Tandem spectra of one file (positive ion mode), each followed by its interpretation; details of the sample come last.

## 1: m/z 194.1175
	58.066 = 16.1 [C3H8N+ (C8H8O2 lost)]
	89.060 = 6.0
	107.049 = 2.4 [C7H7O+ (C4H9NO lost)]
	135.044 = 58.1 [C8H7O2+ (C3H9N lost)]
	136.047 = 2.3
	138.066 = 5.1
	141.970 = 2.1
	146.961 = 2.4
	170.973 = 2.5
	176.972 = 3.9
	194.118 = 100.0 [C11H16NO2+ (precursor)]
Which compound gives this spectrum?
Tentatively (4-carboxyphenyl)methyl-trimethylazanium, C[N+](C)(C)Cc1ccc(C(=O)O)cc1 or a related isomer (C11H16NO2, [M]+). Eluted at 33 s.
Structure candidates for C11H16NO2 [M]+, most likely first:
  34% (4-carboxyphenyl)methyl-trimethylazanium, C[N+](C)(C)Cc1ccc(C(=O)O)cc1
  6% (3-carboxyphenyl)methyl-trimethylazanium, C[N+](C)(C)Cc1cccc(C(=O)O)c1
  60% something else

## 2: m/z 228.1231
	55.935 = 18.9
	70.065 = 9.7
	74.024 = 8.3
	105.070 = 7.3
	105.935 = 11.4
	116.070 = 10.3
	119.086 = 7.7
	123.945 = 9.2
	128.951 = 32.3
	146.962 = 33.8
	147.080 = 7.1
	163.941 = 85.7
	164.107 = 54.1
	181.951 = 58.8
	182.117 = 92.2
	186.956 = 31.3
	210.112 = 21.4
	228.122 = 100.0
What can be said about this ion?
Composition C11H18NO4+; not identified further. A better scan would help confirm this. Eluted at 34 s.

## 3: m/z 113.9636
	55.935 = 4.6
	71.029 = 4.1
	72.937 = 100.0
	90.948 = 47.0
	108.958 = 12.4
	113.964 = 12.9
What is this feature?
Reads as iron adduct ion (FeC2H4NO+). Eluted at 34 s.

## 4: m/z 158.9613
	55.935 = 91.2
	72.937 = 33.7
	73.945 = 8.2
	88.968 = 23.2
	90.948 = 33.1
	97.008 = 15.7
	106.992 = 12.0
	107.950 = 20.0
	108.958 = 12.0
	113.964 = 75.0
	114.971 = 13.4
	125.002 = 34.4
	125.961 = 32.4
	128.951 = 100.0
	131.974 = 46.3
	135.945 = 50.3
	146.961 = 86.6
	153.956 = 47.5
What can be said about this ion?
Likely inorganic or metal-containing ion. Eluted at 34 s.

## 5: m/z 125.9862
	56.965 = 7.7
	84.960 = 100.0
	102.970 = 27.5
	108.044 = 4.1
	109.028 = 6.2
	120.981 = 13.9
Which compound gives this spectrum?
Reads as calcium adduct ion (CaC3H4NO2+). Eluted at 34 s.

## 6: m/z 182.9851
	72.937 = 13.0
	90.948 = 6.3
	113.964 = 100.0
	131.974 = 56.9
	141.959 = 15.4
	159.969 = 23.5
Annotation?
Likely inorganic or metal-containing ion. Eluted at 34 s.

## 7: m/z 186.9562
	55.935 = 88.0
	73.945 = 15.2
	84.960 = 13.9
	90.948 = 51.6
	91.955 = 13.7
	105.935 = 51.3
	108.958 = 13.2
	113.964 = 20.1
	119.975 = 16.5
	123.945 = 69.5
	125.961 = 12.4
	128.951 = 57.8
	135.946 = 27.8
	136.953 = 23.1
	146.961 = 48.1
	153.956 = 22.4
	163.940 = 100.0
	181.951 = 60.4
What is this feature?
Likely inorganic or metal-containing ion. Eluted at 35 s.

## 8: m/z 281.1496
	72.081 = 27.6 [C4H10N+]
	84.960 = 8.3
	114.074 = 4.5
	120.081 = 29.5 [C8H10N+ (C6H11NO4 lost)]
	136.076 = 100.0 [C8H10NO+ (C6H11NO3 lost)]
	281.150 = 5.8 [C14H21N2O4+ (precursor)]
Annotation?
Tentatively Tyrosyl-Valine, CC(C)C(NC(=O)C(N)Cc1ccc(O)cc1)C(=O)O or a related isomer (C14H20N2O4, [M+H]+). Class: Carboxylic acids and derivatives. Eluted at 35 s.
Structure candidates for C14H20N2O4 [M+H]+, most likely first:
  58% Tyrosyl-Valine, CC(C)C(NC(=O)C(N)Cc1ccc(O)cc1)C(=O)O
  4% Val-Tyr, CC(C)C(N)C(=O)NC(Cc1ccc(O)cc1)C(=O)O
  38% something else

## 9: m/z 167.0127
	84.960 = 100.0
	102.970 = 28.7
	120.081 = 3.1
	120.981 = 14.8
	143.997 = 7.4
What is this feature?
Likely inorganic or metal-containing ion. Eluted at 36 s.

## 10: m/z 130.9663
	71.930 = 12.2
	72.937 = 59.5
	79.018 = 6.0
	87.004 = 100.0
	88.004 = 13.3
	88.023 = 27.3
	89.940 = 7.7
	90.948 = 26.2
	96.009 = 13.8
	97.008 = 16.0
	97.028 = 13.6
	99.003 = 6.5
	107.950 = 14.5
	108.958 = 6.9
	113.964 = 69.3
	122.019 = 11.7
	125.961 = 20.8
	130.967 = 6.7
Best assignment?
Reads as iron adduct ion (FeC2H5NO2+). Eluted at 36 s.

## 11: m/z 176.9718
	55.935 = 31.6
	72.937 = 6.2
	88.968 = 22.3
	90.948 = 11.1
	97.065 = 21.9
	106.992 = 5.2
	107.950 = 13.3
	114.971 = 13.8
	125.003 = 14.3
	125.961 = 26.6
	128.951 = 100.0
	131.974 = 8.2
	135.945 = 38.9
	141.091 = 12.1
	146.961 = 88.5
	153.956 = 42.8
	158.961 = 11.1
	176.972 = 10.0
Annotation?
Likely inorganic or metal-containing ion. Eluted at 36 s.

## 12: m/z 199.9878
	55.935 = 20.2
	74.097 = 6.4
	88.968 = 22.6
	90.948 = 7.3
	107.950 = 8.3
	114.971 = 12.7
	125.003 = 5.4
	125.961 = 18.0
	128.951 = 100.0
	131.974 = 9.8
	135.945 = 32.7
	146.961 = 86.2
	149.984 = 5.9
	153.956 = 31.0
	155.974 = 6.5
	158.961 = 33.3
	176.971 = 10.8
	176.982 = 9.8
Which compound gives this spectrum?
Likely inorganic or metal-containing ion. Eluted at 36 s.

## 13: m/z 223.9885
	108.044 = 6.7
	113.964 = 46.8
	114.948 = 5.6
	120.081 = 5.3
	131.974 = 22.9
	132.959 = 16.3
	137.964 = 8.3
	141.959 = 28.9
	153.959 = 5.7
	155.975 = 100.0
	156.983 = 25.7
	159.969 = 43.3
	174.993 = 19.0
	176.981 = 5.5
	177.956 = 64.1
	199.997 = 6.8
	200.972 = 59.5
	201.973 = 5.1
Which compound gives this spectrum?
Likely inorganic or metal-containing ion. Eluted at 37 s.

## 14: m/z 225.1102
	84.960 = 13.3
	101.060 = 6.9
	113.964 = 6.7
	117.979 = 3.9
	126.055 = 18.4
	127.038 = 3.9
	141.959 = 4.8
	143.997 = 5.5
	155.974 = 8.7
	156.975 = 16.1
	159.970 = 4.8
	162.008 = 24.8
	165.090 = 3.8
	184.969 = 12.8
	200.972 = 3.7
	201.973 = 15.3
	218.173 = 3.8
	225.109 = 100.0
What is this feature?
Composition C10H18NaO4+; not identified further. This ion alone may not settle the call. Much of the strong signal is not assigned to this ion. Eluted at 37 s.

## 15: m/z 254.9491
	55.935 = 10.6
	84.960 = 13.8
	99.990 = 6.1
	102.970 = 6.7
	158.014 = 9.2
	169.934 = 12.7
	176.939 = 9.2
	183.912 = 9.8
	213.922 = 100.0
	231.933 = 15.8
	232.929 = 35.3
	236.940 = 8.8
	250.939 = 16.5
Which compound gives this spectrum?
Likely inorganic or metal-containing ion. Eluted at 38 s.

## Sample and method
Source: Homo sapiens
MS platform: Q Exactive
Dose: 50 mg feces
Material: feces
Dilution factor: DF100
Method: C18 RP-UHPLC Q Exactive positive
Title: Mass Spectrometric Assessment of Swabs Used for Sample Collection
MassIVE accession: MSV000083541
